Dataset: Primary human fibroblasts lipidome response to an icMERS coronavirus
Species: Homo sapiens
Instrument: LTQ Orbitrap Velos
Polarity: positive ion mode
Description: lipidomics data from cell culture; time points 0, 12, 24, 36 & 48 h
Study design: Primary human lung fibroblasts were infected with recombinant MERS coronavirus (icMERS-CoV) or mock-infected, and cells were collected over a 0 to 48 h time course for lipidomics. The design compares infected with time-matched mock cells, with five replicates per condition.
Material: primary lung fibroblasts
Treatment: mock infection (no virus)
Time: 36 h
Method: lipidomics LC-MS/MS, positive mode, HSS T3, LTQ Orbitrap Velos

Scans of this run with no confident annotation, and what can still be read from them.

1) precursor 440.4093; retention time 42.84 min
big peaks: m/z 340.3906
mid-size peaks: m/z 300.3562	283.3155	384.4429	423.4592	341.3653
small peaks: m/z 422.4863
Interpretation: Composition C27H54NO3+; not identified further. A better scan would help confirm this.

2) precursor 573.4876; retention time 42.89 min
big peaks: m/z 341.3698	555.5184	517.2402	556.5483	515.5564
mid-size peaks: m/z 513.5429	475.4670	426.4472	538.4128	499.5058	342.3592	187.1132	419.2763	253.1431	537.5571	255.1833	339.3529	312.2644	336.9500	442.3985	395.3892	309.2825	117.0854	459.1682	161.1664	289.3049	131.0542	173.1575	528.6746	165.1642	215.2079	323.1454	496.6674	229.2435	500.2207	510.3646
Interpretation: Tentative composition C37H65O4+. A better scan would help confirm this. Some main peaks are unassigned, so the spectrum may be mixed.

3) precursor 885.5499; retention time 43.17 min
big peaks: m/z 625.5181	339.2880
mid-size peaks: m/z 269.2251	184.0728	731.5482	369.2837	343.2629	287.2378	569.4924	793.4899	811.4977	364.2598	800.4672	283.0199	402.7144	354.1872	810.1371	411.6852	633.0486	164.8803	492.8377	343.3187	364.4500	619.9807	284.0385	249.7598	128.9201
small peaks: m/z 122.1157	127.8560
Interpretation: Likely the lipid PI 38:5 (C47H81O13P, [M+H]+). (p = 0.82).
Assigned peaks: 731.5482 = C44H75O8+ | 569.4924 = C38H65O3+ | 343.2629 = C23H35O2+ | 339.2880 = C21H39O3+ | 287.2378 = C20H31O+ | 283.0199 = C8H12O9P+ | 269.2251 = C20H29+ | 184.0728 = C9H12O4+•

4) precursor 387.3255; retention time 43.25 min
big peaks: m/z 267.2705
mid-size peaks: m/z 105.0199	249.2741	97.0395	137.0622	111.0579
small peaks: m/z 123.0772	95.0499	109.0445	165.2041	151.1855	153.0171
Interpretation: Tentative composition C26H43O2+.

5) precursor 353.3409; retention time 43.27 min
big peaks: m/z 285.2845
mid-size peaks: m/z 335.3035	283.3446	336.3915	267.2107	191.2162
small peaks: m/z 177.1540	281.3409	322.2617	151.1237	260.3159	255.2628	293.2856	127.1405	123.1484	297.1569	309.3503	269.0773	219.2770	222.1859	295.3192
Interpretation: Composition C23H45O2+; not identified further. A better scan would help confirm this. Some main peaks are unassigned, so the spectrum may be mixed.

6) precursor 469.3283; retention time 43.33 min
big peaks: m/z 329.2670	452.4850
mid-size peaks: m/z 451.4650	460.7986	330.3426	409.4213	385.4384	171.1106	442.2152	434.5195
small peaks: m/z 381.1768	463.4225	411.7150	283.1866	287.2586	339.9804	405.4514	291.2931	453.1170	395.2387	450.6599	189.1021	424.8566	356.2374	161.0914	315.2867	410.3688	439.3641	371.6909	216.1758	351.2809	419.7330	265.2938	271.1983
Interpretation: Tentative composition C28H46NaO4+. This ion alone may not settle the call. (p = 0.71).
Assigned peaks: 329.2670 = C19H37O4+

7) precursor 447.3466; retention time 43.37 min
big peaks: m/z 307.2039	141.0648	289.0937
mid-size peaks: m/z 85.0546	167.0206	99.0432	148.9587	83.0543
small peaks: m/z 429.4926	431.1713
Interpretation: Tentative composition C28H47O4+. A better scan would help confirm this. Some main peaks are unassigned, so the spectrum may be mixed.

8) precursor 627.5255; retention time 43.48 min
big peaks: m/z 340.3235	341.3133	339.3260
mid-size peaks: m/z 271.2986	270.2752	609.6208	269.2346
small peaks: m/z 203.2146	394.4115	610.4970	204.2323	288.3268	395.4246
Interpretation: Tentative composition C41H69O4+. What was isolated is the M+2 isotope of that ion.

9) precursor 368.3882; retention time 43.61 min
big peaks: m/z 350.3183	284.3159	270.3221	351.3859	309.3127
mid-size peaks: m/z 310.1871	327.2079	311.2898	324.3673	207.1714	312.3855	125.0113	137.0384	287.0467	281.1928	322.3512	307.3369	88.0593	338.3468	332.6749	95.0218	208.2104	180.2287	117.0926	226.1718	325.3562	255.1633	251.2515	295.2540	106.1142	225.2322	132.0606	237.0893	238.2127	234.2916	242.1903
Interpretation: Tentative composition C24H50NO+. A better scan would help confirm this. Some main peaks are unassigned, so the spectrum may be mixed.

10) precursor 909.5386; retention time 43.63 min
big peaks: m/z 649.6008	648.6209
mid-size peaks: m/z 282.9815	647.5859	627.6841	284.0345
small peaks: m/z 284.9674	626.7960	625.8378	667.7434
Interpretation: Tentative composition C47H81NaO13P+. What was isolated is the M+2 isotope of that ion.

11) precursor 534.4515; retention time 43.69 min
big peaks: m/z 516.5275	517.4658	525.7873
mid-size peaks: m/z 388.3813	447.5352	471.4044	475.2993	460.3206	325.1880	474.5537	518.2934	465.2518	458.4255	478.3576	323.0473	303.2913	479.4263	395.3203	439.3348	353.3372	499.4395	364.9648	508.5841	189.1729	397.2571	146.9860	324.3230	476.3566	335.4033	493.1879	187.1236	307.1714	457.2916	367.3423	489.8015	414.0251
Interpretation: Tentative composition C33H60NO4+. Some main peaks are unassigned, so the spectrum may be mixed.

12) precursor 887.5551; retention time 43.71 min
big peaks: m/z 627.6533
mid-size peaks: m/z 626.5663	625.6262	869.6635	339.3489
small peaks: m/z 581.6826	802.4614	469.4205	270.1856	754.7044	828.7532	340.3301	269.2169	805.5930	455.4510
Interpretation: Tentative composition C47H82O13P+. What was isolated is the M+2 isotope of that ion.

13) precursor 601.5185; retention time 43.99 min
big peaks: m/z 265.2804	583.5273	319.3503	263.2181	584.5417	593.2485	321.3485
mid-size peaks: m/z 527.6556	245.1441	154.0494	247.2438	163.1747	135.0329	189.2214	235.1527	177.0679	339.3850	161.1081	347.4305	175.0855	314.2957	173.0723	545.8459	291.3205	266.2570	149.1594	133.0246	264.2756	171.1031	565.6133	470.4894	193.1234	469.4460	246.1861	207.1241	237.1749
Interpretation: Tentative composition C39H69O4+. A better scan would help confirm this. Some main peaks are unassigned, so the spectrum may be mixed.

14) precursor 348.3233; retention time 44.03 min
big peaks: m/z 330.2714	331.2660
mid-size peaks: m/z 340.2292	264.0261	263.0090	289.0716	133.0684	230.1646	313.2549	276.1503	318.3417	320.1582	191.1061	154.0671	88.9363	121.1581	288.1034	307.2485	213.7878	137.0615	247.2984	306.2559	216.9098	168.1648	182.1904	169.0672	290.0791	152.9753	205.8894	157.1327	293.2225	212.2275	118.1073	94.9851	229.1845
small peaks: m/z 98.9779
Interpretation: Tentative composition C21H43NNaO+. This ion alone may not settle the call. Some main peaks are unassigned, so the spectrum may be mixed.

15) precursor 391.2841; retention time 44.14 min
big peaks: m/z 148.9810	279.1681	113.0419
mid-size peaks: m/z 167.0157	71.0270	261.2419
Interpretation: Tentative composition C24H39O4+. A better scan would help confirm this. Some main peaks are unassigned, so the spectrum may be mixed.

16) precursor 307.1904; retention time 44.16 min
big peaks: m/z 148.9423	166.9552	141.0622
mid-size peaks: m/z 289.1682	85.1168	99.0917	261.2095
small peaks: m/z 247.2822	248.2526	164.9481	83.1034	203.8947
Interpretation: Composition C18H27O4+; not identified further. A better scan would help confirm this. Some main peaks are unassigned, so the spectrum may be mixed.
